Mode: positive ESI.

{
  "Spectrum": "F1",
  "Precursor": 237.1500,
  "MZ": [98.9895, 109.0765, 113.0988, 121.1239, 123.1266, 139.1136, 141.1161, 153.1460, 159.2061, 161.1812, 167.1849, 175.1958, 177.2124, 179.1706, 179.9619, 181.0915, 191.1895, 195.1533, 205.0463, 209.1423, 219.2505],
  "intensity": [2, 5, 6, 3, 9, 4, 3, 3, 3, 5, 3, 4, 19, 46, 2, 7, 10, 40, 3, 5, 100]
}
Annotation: Ion formula probably C14H21O3+. This scan alone may not settle the call. Much of the strong signal is not assigned to this ion. Retention 339 s.

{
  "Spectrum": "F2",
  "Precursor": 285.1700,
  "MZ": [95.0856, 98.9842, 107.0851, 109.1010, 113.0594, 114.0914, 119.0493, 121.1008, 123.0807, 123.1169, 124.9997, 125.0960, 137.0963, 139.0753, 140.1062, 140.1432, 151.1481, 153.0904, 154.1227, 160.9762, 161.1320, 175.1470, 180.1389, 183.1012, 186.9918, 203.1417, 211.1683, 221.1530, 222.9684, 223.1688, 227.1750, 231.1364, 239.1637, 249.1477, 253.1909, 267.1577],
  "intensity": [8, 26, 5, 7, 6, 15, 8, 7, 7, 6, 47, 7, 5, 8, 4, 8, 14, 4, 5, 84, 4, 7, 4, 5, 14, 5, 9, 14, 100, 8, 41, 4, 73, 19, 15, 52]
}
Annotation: Losses from the precursor: CH2O2 to 239.1637, CH2O2 + H2O to 221.1530. Low-mass fragments fit 151.1481 C11H19+, 140.1432 C9H18N+, 123.1169 C9H15+, 121.1008 C9H13+, 109.1010 C8H13+, 95.0856 C7H11+. Formula: undetermined. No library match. Retention 340 s.

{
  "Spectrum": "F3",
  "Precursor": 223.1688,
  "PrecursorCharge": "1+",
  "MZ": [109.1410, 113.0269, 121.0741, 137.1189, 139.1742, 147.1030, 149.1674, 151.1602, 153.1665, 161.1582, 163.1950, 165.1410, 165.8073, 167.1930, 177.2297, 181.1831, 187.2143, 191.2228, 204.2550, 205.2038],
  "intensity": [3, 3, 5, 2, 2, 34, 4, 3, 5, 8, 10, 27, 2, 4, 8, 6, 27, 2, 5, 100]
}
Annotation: Ion formula probably C14H23O2+. This scan alone may not settle the call. Much of the strong signal is not assigned to this ion. Retention 356 s.

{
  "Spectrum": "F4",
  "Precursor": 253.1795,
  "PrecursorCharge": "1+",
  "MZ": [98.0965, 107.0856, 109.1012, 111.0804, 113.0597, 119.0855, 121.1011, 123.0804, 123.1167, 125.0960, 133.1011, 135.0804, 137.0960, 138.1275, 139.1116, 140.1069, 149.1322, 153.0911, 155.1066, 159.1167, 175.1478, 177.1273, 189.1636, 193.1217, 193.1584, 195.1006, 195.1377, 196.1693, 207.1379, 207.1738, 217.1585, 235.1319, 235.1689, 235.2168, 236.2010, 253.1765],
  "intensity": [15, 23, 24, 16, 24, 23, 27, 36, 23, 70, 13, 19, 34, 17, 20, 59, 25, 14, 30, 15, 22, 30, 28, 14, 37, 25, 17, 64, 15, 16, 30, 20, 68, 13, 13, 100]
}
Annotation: Losses from the precursor: H2O to 235.1689, 2 H2O to 217.1585, C2H4O2 to 193.1584, CH2O2 + H2O to 189.1636. Low-mass fragments fit 149.1322 C11H17+, 133.1011 C10H13+, 123.1167 C9H15+, 121.1011 C9H13+, 119.0855 C9H11+, 109.1012 C8H13+, 107.0856 C8H11+. Formula: undetermined. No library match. Retention 355 s.

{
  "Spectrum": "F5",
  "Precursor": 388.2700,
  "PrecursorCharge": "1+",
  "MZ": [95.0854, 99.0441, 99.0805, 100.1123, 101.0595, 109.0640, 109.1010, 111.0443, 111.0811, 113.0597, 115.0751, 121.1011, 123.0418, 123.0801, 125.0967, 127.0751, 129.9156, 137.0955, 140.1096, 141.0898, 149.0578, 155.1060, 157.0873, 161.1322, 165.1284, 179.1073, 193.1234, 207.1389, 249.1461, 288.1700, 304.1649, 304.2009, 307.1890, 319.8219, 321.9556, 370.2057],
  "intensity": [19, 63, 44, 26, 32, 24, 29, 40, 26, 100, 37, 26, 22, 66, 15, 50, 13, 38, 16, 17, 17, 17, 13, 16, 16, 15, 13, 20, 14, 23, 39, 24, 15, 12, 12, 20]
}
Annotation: Low-mass fragments fit 165.1284 C11H17O+, 161.1322 C12H17+, 121.1011 C9H13+, 109.1010 C8H13+, 100.1123 C6H14N+, 95.0854 C7H11+. Ranked ion formulas (unconfirmed): C20H38NO6+ (score 0.23, explains 87%). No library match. Retention 348 s.

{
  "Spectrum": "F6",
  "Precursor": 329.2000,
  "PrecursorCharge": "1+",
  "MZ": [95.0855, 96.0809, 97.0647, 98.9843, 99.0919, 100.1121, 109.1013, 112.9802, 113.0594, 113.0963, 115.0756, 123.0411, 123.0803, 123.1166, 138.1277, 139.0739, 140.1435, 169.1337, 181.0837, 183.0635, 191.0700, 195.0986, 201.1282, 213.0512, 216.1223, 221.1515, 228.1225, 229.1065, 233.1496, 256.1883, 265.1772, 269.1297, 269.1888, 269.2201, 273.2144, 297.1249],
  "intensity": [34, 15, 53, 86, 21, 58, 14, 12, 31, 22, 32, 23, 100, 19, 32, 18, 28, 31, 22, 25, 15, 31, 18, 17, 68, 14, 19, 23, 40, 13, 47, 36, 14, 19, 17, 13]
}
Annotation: Low-mass fragments fit 140.1435 C9H18N+, 138.1277 C9H16N+, 123.1166 C9H15+, 109.1013 C8H13+, 100.1121 C6H14N+, 99.0919 C5H11N2+, 96.0809 C6H10N+, 95.0855 C7H11+. Formula: undetermined. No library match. Retention 334 s.

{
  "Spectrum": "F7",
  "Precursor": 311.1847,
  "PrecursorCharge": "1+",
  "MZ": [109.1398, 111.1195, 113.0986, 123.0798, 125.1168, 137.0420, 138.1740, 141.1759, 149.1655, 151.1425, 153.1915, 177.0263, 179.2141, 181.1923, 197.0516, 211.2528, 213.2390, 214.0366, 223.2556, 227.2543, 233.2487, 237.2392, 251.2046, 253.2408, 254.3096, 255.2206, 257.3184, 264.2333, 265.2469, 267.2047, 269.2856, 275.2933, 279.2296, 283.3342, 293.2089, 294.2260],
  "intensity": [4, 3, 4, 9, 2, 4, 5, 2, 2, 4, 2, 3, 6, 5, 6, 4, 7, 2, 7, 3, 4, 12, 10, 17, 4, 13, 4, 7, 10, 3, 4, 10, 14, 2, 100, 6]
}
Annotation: Ion formula probably C17H27O5+. This scan alone may not settle the call. Much of the strong signal is not assigned to this ion. Retention 350 s.

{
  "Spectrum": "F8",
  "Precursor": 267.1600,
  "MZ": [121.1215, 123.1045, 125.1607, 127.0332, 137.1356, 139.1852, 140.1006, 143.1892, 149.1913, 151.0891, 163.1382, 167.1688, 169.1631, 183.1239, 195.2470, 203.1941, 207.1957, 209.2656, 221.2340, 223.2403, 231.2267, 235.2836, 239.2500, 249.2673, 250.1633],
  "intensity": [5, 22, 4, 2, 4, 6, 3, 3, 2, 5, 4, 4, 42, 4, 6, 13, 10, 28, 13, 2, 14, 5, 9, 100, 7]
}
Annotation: Ion formula C15H23O4+; adduct and structure open. This scan alone may not settle the call. Much of the strong signal is not assigned to this ion. Retention 352 s.

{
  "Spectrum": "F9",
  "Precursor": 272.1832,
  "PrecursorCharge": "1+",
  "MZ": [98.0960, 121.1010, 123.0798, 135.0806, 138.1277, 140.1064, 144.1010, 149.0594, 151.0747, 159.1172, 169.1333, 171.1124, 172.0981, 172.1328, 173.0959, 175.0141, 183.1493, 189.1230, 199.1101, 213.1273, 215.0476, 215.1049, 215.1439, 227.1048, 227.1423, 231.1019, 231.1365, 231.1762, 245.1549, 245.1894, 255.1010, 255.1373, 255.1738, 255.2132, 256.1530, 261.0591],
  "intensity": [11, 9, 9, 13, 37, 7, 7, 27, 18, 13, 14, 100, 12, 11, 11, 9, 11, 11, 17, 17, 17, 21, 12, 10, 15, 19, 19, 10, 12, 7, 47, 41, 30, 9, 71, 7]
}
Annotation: Low-mass fragments fit 121.1010 C9H13+, 98.0960 C6H12N+. Formula: undetermined. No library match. Retention 342 s.

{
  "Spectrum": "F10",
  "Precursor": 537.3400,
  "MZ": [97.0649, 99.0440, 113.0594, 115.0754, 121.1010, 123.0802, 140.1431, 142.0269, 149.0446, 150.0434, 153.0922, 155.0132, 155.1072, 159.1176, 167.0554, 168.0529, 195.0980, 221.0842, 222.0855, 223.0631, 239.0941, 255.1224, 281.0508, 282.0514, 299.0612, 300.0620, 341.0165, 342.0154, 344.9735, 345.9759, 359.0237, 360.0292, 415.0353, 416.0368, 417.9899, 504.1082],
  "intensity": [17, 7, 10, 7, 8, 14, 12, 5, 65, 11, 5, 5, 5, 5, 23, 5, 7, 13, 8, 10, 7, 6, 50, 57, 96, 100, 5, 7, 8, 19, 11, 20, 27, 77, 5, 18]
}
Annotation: Low-mass fragments fit 153.0922 C9H13O2+, 140.1431 C9H18N+, 121.1010 C9H13+. Formula: undetermined. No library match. Retention 333 s.

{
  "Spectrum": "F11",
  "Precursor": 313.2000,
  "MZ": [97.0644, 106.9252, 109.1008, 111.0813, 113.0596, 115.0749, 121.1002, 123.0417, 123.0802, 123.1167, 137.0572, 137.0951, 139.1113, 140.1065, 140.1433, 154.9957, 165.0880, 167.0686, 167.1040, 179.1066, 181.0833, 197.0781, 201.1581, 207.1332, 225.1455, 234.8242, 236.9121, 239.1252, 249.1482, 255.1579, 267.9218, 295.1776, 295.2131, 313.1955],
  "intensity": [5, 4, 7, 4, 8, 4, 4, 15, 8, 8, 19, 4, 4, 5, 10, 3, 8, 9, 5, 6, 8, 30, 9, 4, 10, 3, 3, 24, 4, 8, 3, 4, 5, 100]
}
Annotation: Low-mass fragments fit 140.1433 C9H18N+, 123.1167 C9H15+, 111.0813 C7H11O+, 109.1008 C8H13+. Formula: undetermined. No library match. Retention 344 s.

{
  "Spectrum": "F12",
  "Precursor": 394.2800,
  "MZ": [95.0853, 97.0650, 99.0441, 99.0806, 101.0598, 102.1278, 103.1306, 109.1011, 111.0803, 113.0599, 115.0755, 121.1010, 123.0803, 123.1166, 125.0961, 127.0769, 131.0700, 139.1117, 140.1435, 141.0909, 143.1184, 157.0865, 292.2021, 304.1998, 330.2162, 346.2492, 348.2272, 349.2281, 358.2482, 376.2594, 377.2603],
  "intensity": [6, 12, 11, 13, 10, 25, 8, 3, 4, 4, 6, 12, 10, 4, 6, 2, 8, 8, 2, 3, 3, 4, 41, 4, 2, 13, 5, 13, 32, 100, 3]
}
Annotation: Low-mass fragments fit 121.1010 C9H13+, 102.1278 C6H16N+, 95.0853 C7H11+. Formula: undetermined. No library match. Retention 332 s.

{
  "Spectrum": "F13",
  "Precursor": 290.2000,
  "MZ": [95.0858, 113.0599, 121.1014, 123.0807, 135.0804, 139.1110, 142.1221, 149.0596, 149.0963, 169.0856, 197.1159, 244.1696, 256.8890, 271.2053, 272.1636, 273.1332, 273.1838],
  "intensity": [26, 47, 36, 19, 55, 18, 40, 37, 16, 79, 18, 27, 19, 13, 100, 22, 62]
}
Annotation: Low-mass fragments fit 95.0858 C7H11+. Formula: undetermined. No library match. Retention 335 s.

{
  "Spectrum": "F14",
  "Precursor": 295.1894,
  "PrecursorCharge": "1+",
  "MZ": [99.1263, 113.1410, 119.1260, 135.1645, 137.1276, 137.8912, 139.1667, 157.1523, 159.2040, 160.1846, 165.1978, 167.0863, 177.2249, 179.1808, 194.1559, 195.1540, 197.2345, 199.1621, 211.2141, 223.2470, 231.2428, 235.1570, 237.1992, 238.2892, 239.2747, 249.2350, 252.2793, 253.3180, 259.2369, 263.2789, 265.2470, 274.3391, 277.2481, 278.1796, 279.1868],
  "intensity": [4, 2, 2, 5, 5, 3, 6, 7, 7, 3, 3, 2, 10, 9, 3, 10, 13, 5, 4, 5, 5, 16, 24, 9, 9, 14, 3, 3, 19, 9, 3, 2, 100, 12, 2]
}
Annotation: Ion formula C17H27O4+; adduct and structure open. This scan alone may not settle the call. Much of the strong signal is not assigned to this ion. Retention 345 s.

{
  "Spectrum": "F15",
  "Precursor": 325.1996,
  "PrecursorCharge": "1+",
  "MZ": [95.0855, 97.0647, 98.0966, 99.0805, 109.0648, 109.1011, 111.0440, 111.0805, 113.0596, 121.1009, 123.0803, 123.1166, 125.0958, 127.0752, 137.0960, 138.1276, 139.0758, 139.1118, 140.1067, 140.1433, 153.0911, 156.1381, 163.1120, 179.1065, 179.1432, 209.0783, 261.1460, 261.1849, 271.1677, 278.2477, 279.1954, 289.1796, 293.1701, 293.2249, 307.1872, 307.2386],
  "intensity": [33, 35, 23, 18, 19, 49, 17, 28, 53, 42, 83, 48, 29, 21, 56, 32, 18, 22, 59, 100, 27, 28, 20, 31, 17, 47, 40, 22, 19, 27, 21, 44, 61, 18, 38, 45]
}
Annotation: Losses from the precursor: 2 H2O to 289.1796, CH2O2 to 279.1954, 3 H2O to 271.1677, CH2O2 + H2O to 261.1849. Low-mass fragments fit 140.1433 C9H18N+, 138.1276 C9H16N+, 123.1166 C9H15+, 121.1009 C9H13+, 109.1011 C8H13+, 98.0966 C6H12N+, 95.0855 C7H11+. Formula: undetermined. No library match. Retention 346 s.

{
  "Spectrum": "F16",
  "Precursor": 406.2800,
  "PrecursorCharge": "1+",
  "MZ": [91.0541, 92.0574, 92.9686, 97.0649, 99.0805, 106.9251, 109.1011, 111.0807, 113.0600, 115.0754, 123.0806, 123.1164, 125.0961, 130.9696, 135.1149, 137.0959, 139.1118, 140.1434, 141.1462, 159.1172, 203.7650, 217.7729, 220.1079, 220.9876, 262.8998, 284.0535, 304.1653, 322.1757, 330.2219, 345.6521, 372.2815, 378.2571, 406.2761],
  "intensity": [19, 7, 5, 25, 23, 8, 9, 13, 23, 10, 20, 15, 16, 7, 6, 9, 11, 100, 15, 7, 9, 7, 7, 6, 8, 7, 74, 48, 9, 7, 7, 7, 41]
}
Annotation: Low-mass fragments fit 159.1172 C12H15+, 140.1434 C9H18N+, 123.1164 C9H15+, 109.1011 C8H13+, 91.0541 C7H7+. Formula: undetermined. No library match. Retention 347 s.

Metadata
Organism or sample type: Homo sapiens
Acquired on: LTQ Orbitrap Velos
Run details: material: primary human airway epithelial cells; method: lipidomics LC-MS/MS positive mode, HSS T3 column, LTQ Orbitrap Velos; time: 36 h; treatment: mock infection
Title: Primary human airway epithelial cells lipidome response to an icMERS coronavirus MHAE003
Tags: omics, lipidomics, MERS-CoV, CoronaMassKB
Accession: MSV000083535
